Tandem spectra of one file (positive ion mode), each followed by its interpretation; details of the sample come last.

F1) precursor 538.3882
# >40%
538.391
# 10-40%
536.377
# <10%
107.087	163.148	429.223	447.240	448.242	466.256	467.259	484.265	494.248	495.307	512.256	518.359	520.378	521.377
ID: Best ion formula, uncertain: C34H52NO4+. This scan alone may not settle the call. Eluted at 5.6 min.

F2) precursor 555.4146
# >40%
555.414
# 10-40%
537.403 [C34H53N2O3+ loss of H2O]
# <10%
142.939	455.316	553.413
ID: Best ion formula, uncertain: C34H55N2O4+. Estimated probability 0.83. Eluted at 6.3 min.

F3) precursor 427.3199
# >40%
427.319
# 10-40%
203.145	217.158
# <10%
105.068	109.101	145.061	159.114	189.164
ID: Best ion formula, uncertain: C28H43O3+. Eluted at 7.0 min.

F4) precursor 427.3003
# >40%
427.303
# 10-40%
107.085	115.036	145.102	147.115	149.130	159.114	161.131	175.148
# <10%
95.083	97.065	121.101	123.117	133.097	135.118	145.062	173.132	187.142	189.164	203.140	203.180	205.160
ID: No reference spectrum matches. No confident formula. By mass alone: 173.132 C13H17+, 123.117 C9H15+, 121.101 C9H13+, 107.085 C8H11+, 97.065 C6H9O+. Eluted at 7.1 min.

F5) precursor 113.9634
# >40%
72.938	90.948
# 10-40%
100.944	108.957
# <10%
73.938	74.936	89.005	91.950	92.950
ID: Reads as inorganic or metal-containing ion. Estimated probability 0.80. Eluted at 12.4 min.

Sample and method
Species: Mus musculus
Instrument: maXis
Preparation in this study: C18 reversed-phase UHPLC, Bruker maXis Impact QTOF, positive polarity LC-MS/MS.
Run details: method: C18 reversed-phase UHPLC, positive mode, maXis Impact
Title: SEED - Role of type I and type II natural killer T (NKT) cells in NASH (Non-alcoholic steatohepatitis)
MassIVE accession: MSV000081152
